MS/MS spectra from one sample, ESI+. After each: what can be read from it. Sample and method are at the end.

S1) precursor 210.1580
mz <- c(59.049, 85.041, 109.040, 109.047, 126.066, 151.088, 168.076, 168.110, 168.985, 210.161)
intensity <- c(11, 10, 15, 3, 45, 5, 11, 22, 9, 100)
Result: Mass differences fit C3H6 to 168.110. Small ions: 59.049 C3H7O+. Retention time: 223 s.

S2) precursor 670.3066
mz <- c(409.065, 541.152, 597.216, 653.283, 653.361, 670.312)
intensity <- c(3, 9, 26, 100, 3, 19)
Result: Not annotated. Retention time: 220 s.

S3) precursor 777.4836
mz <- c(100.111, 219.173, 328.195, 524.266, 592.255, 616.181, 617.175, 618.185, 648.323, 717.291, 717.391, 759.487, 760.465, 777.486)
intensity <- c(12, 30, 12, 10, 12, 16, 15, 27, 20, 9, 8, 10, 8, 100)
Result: Small ions: 100.111 C6H14N+. Retention time: 233 s.

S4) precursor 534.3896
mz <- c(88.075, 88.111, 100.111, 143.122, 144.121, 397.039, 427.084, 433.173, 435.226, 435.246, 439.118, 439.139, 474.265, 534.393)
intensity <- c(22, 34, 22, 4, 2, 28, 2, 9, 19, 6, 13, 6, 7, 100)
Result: Small ions: 100.111 C6H14N+, 88.111 C5H14N+, 88.075 C4H10NO+. Retention time: 222 s.

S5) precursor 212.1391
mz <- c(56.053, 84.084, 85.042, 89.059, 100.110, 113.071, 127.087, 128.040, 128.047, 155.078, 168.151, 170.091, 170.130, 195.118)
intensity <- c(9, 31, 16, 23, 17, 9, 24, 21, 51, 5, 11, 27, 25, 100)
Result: Mass differences fit C3H6 to 170.091. Small ions: 113.071 C5H9N2O+, 89.059 C4H9O2+. Possible markers: 89.059 (polyethylene glycol unit). Retention time: 236 s.

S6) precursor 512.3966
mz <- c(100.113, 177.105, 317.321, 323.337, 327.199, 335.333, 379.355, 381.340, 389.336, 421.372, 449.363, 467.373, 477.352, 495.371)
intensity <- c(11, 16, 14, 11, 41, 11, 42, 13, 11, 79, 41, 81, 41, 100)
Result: Mass differences fit NH3 to 495.371, CH3NO to 467.373. Small ions: 100.113 C6H14N+. Retention time: 229 s.

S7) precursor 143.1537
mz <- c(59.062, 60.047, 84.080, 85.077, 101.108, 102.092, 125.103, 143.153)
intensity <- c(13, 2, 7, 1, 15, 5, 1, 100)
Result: Mass differences fit C3H9N to 84.080. Likely formula C8H18N2 ([M+H]+, ion C8H19N2+). Class: Organonitrogen compounds. Retention time: 215 s.
Possible structures for C8H18N2 [M+H]+ (probability): N,N'-di(propan-2-yl)ethene-1,2-diamine, CC(C)NC=CNC(C)C: 6%; N,N'-di(propan-2-yl)ethanimidamide, CC(=NC(C)C)NC(C)C: 6%; none of these: 88%

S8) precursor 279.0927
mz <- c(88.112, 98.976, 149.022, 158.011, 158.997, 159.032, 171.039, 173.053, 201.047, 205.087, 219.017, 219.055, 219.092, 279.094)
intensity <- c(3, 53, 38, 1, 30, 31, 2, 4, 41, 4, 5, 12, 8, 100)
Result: The ion is C18H16OP+. Some main peaks are unassigned, so the spectrum may be mixed. Retention time: 216 s.

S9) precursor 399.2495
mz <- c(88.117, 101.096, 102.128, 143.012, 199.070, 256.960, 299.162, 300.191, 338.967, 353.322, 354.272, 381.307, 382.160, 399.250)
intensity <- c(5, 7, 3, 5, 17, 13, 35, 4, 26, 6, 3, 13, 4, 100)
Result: [M+H]+ of C18H39O7P, probably Tri(butoxyethyl)phosphate, CCCCOCCOP(=O)(OCCOCCCC)OCCOCCCC. Retention time: 213 s.

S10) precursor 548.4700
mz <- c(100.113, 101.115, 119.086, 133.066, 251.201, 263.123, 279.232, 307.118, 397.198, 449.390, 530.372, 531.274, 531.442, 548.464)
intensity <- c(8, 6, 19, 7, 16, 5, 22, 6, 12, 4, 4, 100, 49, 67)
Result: Mass differences fit NH3 to 531.442. Small ions: 119.086 C9H11+, 100.113 C6H14N+. Retention time: 214 s.

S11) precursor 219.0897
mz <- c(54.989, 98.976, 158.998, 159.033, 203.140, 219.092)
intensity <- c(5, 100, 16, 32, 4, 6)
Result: Reads as metal adduct ion. Retention time: 213 s.

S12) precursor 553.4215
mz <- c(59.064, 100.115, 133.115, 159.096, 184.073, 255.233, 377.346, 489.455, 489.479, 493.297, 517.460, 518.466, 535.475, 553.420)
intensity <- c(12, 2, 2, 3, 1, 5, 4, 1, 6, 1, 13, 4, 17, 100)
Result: Ion formula probably C31H57N2O6+. Another ion of the same compound would help confirm this. Retention time: 230 s.

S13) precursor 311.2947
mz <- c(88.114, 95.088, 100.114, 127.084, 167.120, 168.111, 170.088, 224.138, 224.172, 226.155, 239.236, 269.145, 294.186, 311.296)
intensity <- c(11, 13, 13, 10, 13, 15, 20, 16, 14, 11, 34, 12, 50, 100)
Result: Ion formula probably C20H39O2+. Retention time: 234 s.

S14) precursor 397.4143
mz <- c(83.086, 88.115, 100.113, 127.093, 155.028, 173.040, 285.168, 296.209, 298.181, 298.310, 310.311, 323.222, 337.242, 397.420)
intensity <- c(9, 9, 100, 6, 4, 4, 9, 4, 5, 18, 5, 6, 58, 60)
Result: Small ions: 100.113 C6H14N+, 83.086 C6H11+. Retention time: 219 s.

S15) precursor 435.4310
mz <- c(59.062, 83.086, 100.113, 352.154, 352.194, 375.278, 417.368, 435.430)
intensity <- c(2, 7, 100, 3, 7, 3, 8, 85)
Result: Ion formula probably C28H55N2O+. This scan alone may not settle the call. Retention time: 227 s.

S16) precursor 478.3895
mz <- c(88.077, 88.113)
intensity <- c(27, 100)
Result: The ion is C29H52NO4+. This scan alone may not settle the call. Retention time: 214 s.

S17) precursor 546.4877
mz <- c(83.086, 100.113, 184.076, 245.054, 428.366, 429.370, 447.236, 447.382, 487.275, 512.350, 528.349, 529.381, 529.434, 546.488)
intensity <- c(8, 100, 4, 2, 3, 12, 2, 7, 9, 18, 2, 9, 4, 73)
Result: Small ions: 100.113 C6H14N+, 83.086 C6H11+. Ranked ion formulas (unconfirmed): C35H64NO3+ (45% of fragment height). The first would be C35H63NO3 as [M+H]+. Retention time: 217 s.

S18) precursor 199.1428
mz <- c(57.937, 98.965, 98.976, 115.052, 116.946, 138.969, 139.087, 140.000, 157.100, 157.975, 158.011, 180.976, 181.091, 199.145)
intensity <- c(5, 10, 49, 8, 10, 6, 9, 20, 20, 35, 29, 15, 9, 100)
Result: Small ions: 139.087 C7H11N2O+. Retention time: 218 s.

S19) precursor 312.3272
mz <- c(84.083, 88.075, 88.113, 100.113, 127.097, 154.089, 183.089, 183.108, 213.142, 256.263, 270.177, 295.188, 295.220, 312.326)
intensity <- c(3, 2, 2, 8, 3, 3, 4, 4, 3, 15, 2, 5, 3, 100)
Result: Ion formula probably C20H42NO+. Retention time: 221 s.

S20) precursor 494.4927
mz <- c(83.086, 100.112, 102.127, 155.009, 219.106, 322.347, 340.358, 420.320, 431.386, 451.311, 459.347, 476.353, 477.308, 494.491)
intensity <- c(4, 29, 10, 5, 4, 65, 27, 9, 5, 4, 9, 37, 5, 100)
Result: Ion formula probably C32H64NO2+. Retention time: 224 s.

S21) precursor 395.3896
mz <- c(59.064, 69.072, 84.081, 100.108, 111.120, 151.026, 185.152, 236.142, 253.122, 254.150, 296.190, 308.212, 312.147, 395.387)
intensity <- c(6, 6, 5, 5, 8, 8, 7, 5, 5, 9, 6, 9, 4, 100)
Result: Small ions: 84.081 C5H10N+. Possible markers: 84.081 (lysine or pipecolate immonium). Retention time: 221 s.

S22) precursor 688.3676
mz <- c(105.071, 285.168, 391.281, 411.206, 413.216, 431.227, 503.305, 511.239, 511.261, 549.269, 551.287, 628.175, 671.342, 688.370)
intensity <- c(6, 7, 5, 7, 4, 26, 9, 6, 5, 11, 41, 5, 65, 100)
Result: Mass differences fit NH3 to 671.342. Retention time: 217 s.

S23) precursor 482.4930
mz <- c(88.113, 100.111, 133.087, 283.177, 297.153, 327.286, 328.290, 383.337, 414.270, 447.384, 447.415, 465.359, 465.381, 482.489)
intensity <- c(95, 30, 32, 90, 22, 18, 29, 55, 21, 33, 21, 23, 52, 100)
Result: Small ions: 88.113 C5H14N+. Retention time: 224 s.

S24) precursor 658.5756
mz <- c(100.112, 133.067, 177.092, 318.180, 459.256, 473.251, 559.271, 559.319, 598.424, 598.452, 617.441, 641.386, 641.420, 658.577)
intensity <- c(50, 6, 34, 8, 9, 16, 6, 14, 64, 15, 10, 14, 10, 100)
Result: Small ions: 100.112 C6H14N+. Retention time: 225 s.

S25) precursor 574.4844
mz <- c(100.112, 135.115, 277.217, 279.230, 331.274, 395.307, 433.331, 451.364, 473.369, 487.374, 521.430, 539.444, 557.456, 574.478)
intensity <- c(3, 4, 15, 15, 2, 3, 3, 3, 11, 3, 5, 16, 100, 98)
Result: Mass differences fit NH3 to 557.456. Ranked ion formulas (unconfirmed): C36H64NO4+ (59% of fragment height). The first would be C36H60O4 as [M+NH4]+. Retention time: 215 s.

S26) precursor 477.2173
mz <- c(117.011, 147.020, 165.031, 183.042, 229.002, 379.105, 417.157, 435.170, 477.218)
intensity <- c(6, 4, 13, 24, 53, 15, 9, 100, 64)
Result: Mass differences fit C3H6 to 435.170. Ion formula probably C22H39O7P2+. Class: Benzene and substituted derivatives. Retention time: 235 s.

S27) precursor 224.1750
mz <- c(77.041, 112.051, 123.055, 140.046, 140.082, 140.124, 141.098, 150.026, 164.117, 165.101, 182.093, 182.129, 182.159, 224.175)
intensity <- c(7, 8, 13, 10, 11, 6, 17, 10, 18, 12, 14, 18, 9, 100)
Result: Mass differences fit C3H6 to 182.129, C3H9N to 165.101. Retention time: 213 s.

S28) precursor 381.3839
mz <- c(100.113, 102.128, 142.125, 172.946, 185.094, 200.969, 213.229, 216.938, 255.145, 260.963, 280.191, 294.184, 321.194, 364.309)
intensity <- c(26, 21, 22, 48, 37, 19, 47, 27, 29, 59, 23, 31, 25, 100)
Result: Small ions: 102.128 C6H16N+, 100.113 C6H14N+. Retention time: 228 s.

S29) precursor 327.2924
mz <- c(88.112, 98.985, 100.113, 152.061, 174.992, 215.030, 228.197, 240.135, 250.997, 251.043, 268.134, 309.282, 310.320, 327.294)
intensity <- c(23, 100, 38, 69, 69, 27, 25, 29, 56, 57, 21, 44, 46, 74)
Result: Mass differences fit H2O to 309.282. Small ions: 100.113 C6H14N+, 88.112 C5H14N+. Retention time: 221 s.

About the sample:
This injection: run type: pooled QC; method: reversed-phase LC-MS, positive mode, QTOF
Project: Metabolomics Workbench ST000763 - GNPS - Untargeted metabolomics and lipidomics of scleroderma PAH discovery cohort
Tags: Metabolomics Workbench, ST000763, MS analysis
